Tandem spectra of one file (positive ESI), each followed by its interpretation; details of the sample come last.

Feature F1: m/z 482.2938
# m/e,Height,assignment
482.294,225,C26H44NO5S+ (precursor)
480.281,175,
466.280,65,
465.290,282,
464.285,999,C26H42NO4S+ (loss of H2O)
464.206,52,
463.275,76,
462.263,181,
443.689,60,
384.233,68,
359.231,56,
340.268,73,C23H34NO+ (loss of C3H10O4S)
339.270,205,C24H35O+ (loss of C2H9NO4S)
334.119,63,
333.907,54,
321.258,60,
317.828,51,
288.131,88,
262.072,53,
229.154,81,
208.065,86,C7H14NO4S+
201.170,54,C12H25S+
191.144,51,C13H19O+
189.127,68,
187.146,79,
181.052,57,
177.126,84,
157.101,80,
156.115,52,
151.072,69,
145.101,89,
133.102,80,C10H13+
131.088,84,
127.032,63,
126.021,273,
121.107,91,
Call: Best ion formula, uncertain: C26H44NO5S+. This ion alone may not settle the call. Elutes at 5.9 min.

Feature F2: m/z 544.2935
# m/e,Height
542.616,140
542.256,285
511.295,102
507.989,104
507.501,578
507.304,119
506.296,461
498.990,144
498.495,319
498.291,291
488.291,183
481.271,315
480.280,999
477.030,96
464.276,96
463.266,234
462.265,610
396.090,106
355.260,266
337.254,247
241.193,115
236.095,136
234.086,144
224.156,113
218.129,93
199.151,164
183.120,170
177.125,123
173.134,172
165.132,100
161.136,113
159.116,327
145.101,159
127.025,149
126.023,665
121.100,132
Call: Composition C27H46NO8S+; not identified further. A better scan would help confirm this. Elutes at 5.9 min.

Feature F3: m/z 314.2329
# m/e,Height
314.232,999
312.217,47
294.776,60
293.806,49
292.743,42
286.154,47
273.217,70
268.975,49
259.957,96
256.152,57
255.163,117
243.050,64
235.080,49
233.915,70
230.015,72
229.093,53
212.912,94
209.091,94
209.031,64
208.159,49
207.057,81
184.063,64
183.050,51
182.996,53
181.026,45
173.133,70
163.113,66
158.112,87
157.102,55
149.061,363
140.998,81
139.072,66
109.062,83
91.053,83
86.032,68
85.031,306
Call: No formula scored well. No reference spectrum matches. Elutes at 5.9 min.

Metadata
Species: Mus musculus
Mass spectrometer: maXis 4G
Preparation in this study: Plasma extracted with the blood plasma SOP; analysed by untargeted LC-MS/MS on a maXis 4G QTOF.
Group: germ-free mouse
Study: Nobel twin study blood plasma
Repository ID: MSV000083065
